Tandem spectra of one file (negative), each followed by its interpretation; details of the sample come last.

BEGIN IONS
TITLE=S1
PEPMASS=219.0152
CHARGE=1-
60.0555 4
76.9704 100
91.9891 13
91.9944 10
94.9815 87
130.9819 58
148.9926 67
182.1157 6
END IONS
Likely inorganic or metal-containing ion. Retention 2.1 min. CE 53.

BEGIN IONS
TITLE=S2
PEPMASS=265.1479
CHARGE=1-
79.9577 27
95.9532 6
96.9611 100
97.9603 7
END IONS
Likely inorganic or metal-containing ion. This scan alone may not settle the call. Retention 0.9 min. CE 53.

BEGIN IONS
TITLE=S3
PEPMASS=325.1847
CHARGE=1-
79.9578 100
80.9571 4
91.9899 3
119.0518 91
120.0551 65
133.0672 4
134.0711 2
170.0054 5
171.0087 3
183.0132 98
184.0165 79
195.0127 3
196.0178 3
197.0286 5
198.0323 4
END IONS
Best ion formula, uncertain: C18H29O3S-. This scan alone may not settle the call. Much of the strong signal is not assigned to this ion. Retention 0.9 min. CE 53.

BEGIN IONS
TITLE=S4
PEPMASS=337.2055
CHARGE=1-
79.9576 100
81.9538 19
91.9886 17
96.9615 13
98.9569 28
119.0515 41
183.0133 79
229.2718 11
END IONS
The ion is C16H33O5S-. This scan alone may not settle the call. Retention 0.8 min. CE 53.

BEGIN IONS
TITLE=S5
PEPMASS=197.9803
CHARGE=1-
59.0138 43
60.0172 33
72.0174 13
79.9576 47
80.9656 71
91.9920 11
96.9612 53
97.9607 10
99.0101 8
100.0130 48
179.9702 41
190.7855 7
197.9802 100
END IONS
Likely inorganic or metal-containing ion. This scan alone may not settle the call. Retention 2.4 min. CE 53.

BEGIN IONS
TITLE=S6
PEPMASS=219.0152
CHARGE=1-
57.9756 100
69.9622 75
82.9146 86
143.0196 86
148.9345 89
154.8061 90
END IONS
Likely inorganic or metal-containing ion. Retention 2.2 min. CE 53.

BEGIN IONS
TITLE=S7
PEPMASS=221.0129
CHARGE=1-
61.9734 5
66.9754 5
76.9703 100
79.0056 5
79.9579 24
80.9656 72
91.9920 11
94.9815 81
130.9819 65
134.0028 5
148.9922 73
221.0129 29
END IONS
Likely inorganic or metal-containing ion. Retention 1.7 min. CE 53.

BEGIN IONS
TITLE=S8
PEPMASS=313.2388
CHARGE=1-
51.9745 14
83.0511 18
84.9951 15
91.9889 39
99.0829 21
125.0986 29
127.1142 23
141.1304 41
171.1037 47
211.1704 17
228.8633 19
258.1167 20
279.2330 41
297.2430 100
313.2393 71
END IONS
Best ion formula, uncertain: C18H33O4-. Retention 1.0 min. CE 53.

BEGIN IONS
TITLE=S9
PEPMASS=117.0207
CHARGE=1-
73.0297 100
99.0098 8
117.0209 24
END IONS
Likely inorganic or metal-containing ion. This scan alone may not settle the call. Retention 1.8 min. CE 53.

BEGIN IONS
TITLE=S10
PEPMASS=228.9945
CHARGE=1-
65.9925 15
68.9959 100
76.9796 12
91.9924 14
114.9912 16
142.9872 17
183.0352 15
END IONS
The ion is C4H3F6O4-. Class: Organooxygen compounds. This scan alone may not settle the call. Retention 0.4 min. CE 53.
Annotated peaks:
m/z 68.9959 CF3-

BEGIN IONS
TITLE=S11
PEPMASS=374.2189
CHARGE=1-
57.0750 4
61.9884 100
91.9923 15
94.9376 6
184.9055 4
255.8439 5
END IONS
Best ion formula, uncertain: C18H32NO7-. Another ion of the same compound would help confirm this. Retention 1.1 min. CE 53.

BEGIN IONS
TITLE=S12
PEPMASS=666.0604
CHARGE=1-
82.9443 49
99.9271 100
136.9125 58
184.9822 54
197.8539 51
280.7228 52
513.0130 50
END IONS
Likely inorganic or metal-containing ion. Retention 0.7 min. CE 53.

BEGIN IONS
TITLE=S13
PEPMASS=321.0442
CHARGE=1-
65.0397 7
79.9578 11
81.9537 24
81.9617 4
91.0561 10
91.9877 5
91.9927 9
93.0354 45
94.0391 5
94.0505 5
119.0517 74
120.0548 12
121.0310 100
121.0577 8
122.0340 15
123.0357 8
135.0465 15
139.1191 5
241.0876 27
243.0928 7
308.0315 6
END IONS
The ion is C15H13O6S-. Retention 1.7 min. CE 53.

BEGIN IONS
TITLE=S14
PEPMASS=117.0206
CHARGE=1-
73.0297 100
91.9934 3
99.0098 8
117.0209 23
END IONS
Best ion formula, uncertain: C5HN4-. Another ion of the same compound would help confirm this. Retention 2.2 min. CE 53.

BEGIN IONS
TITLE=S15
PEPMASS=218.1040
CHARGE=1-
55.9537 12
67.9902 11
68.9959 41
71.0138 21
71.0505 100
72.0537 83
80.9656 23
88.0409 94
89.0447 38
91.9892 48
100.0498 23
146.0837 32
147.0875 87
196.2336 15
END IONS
[M-H]- of C9H17NO5; probably pantothenic acid, CC(C)(CO)C(O)C(=O)NCCC(=O)O or a near isomer. Retention 1.7 min. CE 53.

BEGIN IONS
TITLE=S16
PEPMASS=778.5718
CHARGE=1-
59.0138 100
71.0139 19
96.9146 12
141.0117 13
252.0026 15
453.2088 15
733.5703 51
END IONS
Low-mass fragments fit 71.0139 C3H3O2-, 59.0138 C2H3O2-. No formula scored well. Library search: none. Retention 2.3 min. CE 53.

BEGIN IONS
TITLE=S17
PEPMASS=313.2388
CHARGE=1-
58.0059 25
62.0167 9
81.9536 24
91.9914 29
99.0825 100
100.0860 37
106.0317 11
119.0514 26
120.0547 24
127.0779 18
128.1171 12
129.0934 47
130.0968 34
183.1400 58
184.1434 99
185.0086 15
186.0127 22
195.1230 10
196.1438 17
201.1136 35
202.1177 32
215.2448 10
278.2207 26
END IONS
Best ion formula, uncertain: C18H33O4-. Another ion of the same compound would help confirm this. Much of the strong signal is not assigned to this ion. Retention 1.0 min. CE 53.

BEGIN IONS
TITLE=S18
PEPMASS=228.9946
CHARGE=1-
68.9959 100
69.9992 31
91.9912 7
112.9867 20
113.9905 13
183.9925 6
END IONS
The ion is C4H3F6O4-. Class: Organooxygen compounds. This scan alone may not settle the call. Retention 0.5 min. CE 53.
Annotated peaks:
m/z 68.9959 CF3-

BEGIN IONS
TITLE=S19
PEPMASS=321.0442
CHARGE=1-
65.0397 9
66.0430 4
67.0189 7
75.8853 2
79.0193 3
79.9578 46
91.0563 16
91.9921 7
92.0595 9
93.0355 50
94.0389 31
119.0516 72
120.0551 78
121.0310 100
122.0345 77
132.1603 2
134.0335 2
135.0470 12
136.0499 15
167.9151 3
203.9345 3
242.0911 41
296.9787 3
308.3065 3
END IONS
Ion C15H13O6S-, likely [M-H]- of C15H14O6S; structure open. Retention 1.7 min. CE 53.

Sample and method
Species: Mus musculus
MS platform: Thermo Q Exactive Orbitrap
Run details: treatment: vehicle (saline); material: duodenum intestinal content; time: 4 h after injection; chromatography: HILIC; Merck SeQuant ZIC-HILIC (150 x 2.1 mm, 5 µm); sample source: Intestinal content; treatment group: Vehicle
Title: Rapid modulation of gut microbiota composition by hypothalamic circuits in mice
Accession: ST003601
